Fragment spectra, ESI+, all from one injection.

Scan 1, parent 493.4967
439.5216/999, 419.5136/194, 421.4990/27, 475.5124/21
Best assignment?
Tentative composition C33H65O2+. This scan alone may not settle the call. Some main peaks are unassigned, so the spectrum may be mixed. Retention 3897 s.

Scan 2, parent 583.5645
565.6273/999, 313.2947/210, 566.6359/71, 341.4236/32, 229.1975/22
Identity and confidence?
Tentative composition C37H75O4+. This scan alone may not settle the call. Some main peaks are unassigned, so the spectrum may be mixed. Retention 3917 s.

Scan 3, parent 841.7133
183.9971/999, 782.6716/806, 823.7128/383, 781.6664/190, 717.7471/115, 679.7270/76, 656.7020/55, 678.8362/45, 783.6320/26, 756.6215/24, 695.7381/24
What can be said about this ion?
The ion is C49H98N2O6P+. This scan alone may not settle the call. Retention 3906 s.

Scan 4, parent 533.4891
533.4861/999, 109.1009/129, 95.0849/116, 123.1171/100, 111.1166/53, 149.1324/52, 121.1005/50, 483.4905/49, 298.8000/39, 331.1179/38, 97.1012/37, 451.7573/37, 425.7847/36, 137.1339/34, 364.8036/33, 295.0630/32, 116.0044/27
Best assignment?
Low-mass fragments fit 149.1324 C11H17+, 123.1171 C9H15+, 121.1005 C9H13+, 111.1166 C8H15+, 109.1009 C8H13+, 97.1012 C7H13+, 95.0849 C7H11+. Tentative formulas, best first: C33H66NaO3+, score 0.09. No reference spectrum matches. Retention 3900 s.

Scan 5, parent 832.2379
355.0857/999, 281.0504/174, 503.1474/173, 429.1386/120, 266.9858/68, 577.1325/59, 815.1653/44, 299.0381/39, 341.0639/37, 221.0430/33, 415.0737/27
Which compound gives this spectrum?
Reads as siloxane background ion. This scan alone may not settle the call. Retention 3911 s.

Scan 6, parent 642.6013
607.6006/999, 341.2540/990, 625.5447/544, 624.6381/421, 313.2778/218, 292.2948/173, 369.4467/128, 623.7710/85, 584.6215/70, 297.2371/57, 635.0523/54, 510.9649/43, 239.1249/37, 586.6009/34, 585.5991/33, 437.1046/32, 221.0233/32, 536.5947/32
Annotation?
Tentative composition C39H80NO5+. Retention 3914 s.

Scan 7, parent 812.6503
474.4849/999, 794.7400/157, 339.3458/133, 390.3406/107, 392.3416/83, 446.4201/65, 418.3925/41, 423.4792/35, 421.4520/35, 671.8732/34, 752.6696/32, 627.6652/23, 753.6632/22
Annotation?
The ion is C47H91NO7P+. This scan alone may not settle the call. Retention 3923 s.

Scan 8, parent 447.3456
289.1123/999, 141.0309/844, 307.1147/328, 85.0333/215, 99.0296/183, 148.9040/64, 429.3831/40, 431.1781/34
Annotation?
Tentative composition C28H47O4+. This scan alone may not settle the call. Some main peaks are unassigned, so the spectrum may be mixed. Retention 3896 s.

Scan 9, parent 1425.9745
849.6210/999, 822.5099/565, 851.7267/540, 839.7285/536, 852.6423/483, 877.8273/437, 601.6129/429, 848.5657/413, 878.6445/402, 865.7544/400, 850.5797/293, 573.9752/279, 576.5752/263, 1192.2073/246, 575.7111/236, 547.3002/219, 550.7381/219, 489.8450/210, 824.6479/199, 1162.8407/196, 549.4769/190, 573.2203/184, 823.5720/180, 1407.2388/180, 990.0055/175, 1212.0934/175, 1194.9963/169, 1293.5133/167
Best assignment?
Tentative composition C79H143O17P2+. This ion alone may not settle the call. Some main peaks are unassigned, so the spectrum may be mixed. Retention 3907 s.

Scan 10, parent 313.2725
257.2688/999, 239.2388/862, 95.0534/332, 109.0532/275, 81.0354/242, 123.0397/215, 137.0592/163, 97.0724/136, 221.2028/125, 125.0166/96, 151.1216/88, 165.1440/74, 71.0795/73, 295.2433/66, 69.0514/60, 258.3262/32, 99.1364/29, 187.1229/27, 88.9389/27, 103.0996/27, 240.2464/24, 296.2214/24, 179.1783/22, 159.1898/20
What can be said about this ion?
Tentative composition C19H37O3+. This scan alone may not settle the call. Retention 3920 s.

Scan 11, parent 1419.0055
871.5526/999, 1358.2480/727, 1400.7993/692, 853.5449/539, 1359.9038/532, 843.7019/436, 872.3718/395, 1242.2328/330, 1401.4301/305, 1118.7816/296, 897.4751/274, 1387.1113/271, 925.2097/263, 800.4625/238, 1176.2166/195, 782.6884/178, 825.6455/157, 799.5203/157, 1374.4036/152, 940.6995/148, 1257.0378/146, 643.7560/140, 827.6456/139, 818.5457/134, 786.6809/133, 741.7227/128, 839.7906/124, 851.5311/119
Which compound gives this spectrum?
Tentative composition C77H146NO17P2+. This scan alone may not settle the call. Some main peaks are unassigned, so the spectrum may be mixed. Retention 3933 s.

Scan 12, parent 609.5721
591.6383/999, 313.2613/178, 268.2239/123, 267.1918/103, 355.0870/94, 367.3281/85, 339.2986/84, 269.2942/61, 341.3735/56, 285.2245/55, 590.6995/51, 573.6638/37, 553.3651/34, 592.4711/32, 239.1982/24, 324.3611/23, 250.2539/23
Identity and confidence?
Tentative composition C39H75O4+. What was isolated is the M+2 isotope of that ion. Retention 3924 s.

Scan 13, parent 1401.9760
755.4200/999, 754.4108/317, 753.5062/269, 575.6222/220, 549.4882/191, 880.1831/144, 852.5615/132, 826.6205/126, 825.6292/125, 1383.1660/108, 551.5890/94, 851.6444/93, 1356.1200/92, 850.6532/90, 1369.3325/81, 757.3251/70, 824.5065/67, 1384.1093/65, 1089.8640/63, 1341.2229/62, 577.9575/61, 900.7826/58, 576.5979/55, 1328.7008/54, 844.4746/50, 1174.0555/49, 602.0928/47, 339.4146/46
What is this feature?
Tentative composition C77H143O17P2+. This ion alone may not settle the call. Some main peaks are unassigned, so the spectrum may be mixed. Retention 3936 s.

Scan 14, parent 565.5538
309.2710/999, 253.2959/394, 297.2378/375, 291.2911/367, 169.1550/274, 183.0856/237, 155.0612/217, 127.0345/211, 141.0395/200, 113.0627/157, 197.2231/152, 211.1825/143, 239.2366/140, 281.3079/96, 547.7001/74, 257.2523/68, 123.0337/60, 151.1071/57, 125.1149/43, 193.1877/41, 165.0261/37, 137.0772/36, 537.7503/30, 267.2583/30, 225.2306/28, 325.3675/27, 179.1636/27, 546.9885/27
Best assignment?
Tentative composition C37H73O3+. This ion alone may not settle the call. Some main peaks are unassigned, so the spectrum may be mixed. Retention 3916 s.

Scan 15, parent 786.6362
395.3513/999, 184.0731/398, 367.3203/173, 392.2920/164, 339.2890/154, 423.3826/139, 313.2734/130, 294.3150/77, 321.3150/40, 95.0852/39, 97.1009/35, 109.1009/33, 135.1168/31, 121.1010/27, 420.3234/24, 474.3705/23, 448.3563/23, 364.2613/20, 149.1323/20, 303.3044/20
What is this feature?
Tentatively the lipid PE O-40:2 (C45H88NO7P, [M+H]+). Retention 3920 s.
Peaks: m/z 184.0731 C5H15NO4P+ | m/z 294.3150 C20H40N+ | m/z 313.2734 C19H37O3+ | m/z 321.3150 C22H41O+ | m/z 339.2890 C21H39O3+ | m/z 367.3203 C23H43O3+ | m/z 392.2920 C20H43NO4P+ | m/z 395.3513 C25H47O3+ | m/z 423.3826 C27H51O3+

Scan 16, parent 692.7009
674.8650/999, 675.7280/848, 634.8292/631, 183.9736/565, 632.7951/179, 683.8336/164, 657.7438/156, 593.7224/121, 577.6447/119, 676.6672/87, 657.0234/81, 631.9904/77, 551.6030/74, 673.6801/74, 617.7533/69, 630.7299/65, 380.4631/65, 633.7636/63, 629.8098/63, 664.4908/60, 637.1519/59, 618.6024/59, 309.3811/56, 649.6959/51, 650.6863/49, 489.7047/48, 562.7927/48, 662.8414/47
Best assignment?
Reads as inorganic or metal-containing ion. Retention 3935 s.

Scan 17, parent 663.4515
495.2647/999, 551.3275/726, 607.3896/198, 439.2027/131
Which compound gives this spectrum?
[M+H]+ of C42H63O4P; probably Tris(2,4-di-tert-butylphenyl)phosphate, CC(C)(C)c1ccc(OP(=O)(Oc2ccc(C(C)(C)C)cc2C(C)(C)C)Oc2ccc(C(C)(C)C)cc2C(C)(C)C)c(C(C)(C)C)c1 or a near isomer. Class: Organic phosphoric acids and derivatives. Retention 3909 s.
Peaks: m/z 439.2027 C26H32O4P+ | m/z 495.2647 C30H40O4P+ loss of C12H24 | m/z 551.3275 C34H48O4P+ loss of C8H16 | m/z 607.3896 C38H56O4P+ loss of C4H8
Chance of each structure for C42H63O4P [M+H]+: 0.40 Tris(2,4-di-tert-butylphenyl)phosphate, CC(C)(C)c1ccc(OP(=O)(Oc2ccc(C(C)(C)C)cc2C(C)(C)C)Oc2ccc(C(C)(C)C)cc2C(C)(C)C)c(C(C)(C)C)c1 | 0.04 tris(3,5-ditert-butylphenyl) phosphate, CC(C)(C)c1cc(OP(=O)(Oc2cc(C(C)(C)C)cc(C(C)(C)C)c2)Oc2cc(C(C)(C)C)cc(C(C)(C)C)c2)cc(C(C)(C)C)c1 | 0.56 not listed

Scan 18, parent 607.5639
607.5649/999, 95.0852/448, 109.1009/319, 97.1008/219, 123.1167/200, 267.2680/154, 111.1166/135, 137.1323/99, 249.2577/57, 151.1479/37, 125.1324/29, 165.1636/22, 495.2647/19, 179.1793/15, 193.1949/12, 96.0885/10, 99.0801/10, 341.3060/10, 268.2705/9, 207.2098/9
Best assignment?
The ion is C39H75O4+. Class: Glycerolipids. Retention 3912 s.
Peaks: m/z 95.0852 C7H11+ | m/z 97.1008 C7H13+ | m/z 109.1009 C8H13+ | m/z 111.1166 C8H15+ | m/z 123.1167 C9H15+ | m/z 125.1324 C9H17+ | m/z 137.1323 C10H17+ | m/z 151.1479 C11H19+ | m/z 165.1636 C12H21+ | m/z 249.2577 C18H33+ | m/z 267.2680 C18H35O+ | m/z 607.5649 C39H75O4+ precursor

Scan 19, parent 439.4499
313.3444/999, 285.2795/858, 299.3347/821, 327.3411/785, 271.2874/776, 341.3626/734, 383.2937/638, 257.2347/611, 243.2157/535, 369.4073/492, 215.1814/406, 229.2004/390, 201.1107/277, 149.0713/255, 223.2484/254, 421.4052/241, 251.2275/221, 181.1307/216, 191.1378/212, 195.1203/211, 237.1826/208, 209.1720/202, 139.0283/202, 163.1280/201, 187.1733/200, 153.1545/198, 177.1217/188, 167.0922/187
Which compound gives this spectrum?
Tentative composition C29H59O2+. Some main peaks are unassigned, so the spectrum may be mixed. Retention 3900 s.

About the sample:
Organism: Homo sapiens
Acquired on: LTQ Orbitrap Velos
Study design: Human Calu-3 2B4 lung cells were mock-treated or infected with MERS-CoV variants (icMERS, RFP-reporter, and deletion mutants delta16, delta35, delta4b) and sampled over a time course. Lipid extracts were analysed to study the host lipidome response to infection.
Material: Calu-3 2B4 cells
Time: 3 hours
Method: lipidomics, positive mode
Treatment: MERS-CoV delta35 mutant infection
Data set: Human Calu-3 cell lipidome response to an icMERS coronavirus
